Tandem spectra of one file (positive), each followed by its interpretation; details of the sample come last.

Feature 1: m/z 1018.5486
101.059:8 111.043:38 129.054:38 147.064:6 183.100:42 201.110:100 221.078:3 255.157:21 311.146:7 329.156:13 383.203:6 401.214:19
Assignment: Likely formula C50H80O20 ([M+NH4]+, ion C50H84NO20+). tR 12.1 min.
Peaks:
  101.059 C5H9O2+
  111.043 C6H7O2+
  129.054 C6H9O3+
  147.064 C6H11O4+
  183.100 C10H15O3+
  201.110 C10H17O4+
  255.157 C14H23O4+
  311.146 C16H23O6+
  329.156 C16H25O7+
  383.203 C20H31O7+
  401.214 C20H33O8+
Structure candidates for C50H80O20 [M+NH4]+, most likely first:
  O=C1CCCCC(=O)OCCCCOC(=O)CCCCC(=O)OCCCCOC(=O)CCCCC(=O)OCCCCOC(=O)CCCCC(=O)OCCCCOC(=O)CCCCC(=O)OCCCCO1 13%
  other 87%

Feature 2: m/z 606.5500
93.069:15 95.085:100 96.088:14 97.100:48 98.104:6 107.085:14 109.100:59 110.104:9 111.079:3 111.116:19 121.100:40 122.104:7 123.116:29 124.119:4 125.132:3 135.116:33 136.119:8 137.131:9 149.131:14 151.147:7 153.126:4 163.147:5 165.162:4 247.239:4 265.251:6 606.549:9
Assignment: Small ions: 163.147 C12H19+, 151.147 C11H19+, 149.131 C11H17+, 137.131 C10H17+, 135.116 C10H15+, 123.116 C9H15+, 121.100 C9H13+, 111.116 C8H15+, 109.100 C8H13+, 107.085 C8H11+, 97.100 C7H13+, 95.085 C7H11+, 93.069 C7H9+. No confident formula. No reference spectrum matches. tR 11.8 min.

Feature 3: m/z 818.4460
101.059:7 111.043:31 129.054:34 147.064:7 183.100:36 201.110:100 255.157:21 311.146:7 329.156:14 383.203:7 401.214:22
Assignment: Likely formula C40H64O16 ([M+NH4]+, ion C40H68NO16+). tR 11.5 min.
Peaks:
  101.059 C5H9O2+
  111.043 C6H7O2+
  129.054 C6H9O3+
  147.064 C6H11O4+
  183.100 C10H15O3+
  201.110 C10H17O4+
  255.157 C14H23O4+
  311.146 C16H23O6+
  329.156 C16H25O7+
  383.203 C20H31O7+
  401.214 C20H33O8+
Structure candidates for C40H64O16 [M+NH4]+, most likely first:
  O=C1CCCCC(=O)OCCCCOC(=O)CCCCC(=O)OCCCCOC(=O)CCCCC(=O)OCCCCOC(=O)CCCCC(=O)OCCCCO1 36%
  other 64%

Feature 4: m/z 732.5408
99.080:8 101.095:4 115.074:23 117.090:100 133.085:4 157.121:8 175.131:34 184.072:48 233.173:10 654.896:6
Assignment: Small ions: 157.121 C9H17O2+, 117.090 C6H13O2+, 115.074 C6H11O2+, 99.080 C6H11O+. No confident formula. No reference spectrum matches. tR 11.6 min.

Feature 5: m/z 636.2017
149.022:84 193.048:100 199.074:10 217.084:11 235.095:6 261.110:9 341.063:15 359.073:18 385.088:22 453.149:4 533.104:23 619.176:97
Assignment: Likely formula C33H30O12 ([M+NH4]+, ion C33H34NO12+). tR 12.2 min.
Peaks:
  149.022 C8H5O3+
  193.048 C10H9O4+
  199.074 C13H11O2+
  217.084 C13H13O3+
  235.095 C13H15O4+
  261.110 C15H17O4+
  341.063 C18H13O7+
  359.073 C18H15O8+
  385.088 C20H17O8+
  533.104 C28H21O11+
  619.176 C33H31O12+ (loss of NH3)

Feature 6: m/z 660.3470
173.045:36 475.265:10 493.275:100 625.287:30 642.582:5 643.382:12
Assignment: The ion is C39H50NO8+. Class: Benzene and substituted derivatives. A better scan would help confirm this. tR 11.7 min.
Peaks:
  173.045 C10H7NO2+•
  475.265 C27H39O7+
  493.275 C27H41O8+

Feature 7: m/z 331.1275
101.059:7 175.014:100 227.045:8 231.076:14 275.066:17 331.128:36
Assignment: Tentative composition C15H24O6P+. tR 11.4 min.
Peaks:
  101.059 C5H9O2+
  175.014 C6H8O4P+
  227.045 C10H12O4P+
  231.076 C10H16O4P+
  275.066 C11H16O6P+ (loss of C4H8)
  331.128 C15H24O6P+ precursor
Structure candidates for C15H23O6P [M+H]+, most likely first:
  CCCCOP(=O)(OCC1(CO)COC1)Oc1ccccc1 (in silico) 15%
  other 85%

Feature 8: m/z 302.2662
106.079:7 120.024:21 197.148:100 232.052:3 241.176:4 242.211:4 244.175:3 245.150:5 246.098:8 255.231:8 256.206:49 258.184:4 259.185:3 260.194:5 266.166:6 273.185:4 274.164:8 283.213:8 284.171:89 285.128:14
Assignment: The ion is C17H36NO3+. A better scan would help confirm this. Some main peaks are unassigned, so the spectrum may be mixed. tR 11.8 min.

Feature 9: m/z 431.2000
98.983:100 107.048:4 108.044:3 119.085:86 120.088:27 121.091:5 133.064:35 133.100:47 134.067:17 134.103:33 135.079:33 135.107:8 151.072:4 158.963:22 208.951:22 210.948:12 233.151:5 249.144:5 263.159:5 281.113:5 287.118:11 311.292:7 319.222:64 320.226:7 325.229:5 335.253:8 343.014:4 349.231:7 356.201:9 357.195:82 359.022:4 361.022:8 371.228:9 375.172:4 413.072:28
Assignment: Tentative composition C22H32NaO7+. A better scan would help confirm this. tR 11.5 min.

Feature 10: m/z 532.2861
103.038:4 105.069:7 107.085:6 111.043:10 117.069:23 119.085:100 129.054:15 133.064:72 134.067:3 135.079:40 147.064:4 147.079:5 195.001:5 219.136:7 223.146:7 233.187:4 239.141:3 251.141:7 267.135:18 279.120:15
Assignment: Candidate ion formulas, none certain: C29H42NO8+ (score 0.86, explains 94%). Assuming C29H42NO8+: fragments: 279.120 C15H19O5+, 267.135 C18H19O2+, 251.141 C18H19O+, 223.146 C17H19+, 219.136 C14H19O2+, 147.079 C10H11O+, 147.064 C6H11O4+, 135.079 C9H11O+, 133.064 C9H9O+, 129.054 C6H9O3+, 119.085 C9H11+, 117.069 C9H9+, 111.043 C6H7O2+, 107.085 C8H11+, 105.069 C8H9+, 103.038 C4H7O3+. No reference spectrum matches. tR 11.9 min.

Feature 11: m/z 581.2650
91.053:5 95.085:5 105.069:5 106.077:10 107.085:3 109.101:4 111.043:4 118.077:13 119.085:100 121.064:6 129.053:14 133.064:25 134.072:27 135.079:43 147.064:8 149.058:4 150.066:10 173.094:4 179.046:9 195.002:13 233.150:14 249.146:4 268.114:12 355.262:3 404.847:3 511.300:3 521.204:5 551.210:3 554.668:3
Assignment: Small ions: 147.064 C6H11O4+, 135.079 C9H11O+, 121.064 C8H9O+, 119.085 C9H11+. No confident formula. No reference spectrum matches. tR 11.8 min.

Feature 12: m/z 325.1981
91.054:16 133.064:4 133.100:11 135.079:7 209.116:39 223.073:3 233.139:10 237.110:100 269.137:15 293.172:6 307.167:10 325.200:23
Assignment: Tentative composition C18H29O5+. A better scan would help confirm this. tR 11.9 min.
Peaks:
  91.054 C7H7+
  133.064 C9H9O+
  133.100 C10H13+
  135.079 C9H11O+
  209.116 C12H17O3+
  237.110 C13H17O4+ (loss of C5H12O)
  269.137 C14H21O5+ (loss of C4H8)
  293.172 C17H25O4+ (loss of CH4O)
  325.200 C18H29O5+ precursor

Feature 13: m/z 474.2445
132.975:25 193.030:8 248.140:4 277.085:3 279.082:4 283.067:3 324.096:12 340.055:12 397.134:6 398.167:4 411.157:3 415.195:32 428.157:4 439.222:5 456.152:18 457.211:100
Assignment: Tentative composition C26H36NO7+. A better scan would help confirm this. tR 11.5 min.

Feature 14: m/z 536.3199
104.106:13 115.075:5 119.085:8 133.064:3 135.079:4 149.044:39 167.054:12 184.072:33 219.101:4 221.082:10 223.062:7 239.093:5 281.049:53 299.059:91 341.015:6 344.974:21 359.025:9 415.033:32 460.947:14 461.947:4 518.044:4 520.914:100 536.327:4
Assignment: Small ions: 149.044 C5H9O5+, 119.085 C9H11+, 104.106 C5H14NO+. No confident formula. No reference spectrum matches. tR 12.0 min.

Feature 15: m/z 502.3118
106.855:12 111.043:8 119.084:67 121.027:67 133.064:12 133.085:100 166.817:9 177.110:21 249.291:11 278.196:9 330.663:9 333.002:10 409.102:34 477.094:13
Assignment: Tentative composition C29H44NO6+. A better scan would help confirm this. tR 12.1 min.
Peaks:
  111.043 C6H7O2+
  119.084 C9H11+
  121.027 C7H5O2+
  133.064 C9H9O+

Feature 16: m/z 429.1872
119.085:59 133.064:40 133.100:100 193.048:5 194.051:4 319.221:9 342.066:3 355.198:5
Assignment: Tentative composition C24H29O7+. tR 11.5 min.
Peaks:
  119.085 C9H11+
  133.064 C9H9O+
  133.100 C10H13+
  193.048 C10H9O4+

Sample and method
Sample origin: Homo sapiens
Acquired on: LTQ Orbitrap Velos
Preparation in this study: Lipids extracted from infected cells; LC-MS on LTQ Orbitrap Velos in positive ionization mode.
Run details: time: 72 h post-infection; material: cells; dose: MOI 5; strain: 2B4; method: lipidomics, positive ionization, LTQ Orbitrap Velos; treatment: mock infection
Study: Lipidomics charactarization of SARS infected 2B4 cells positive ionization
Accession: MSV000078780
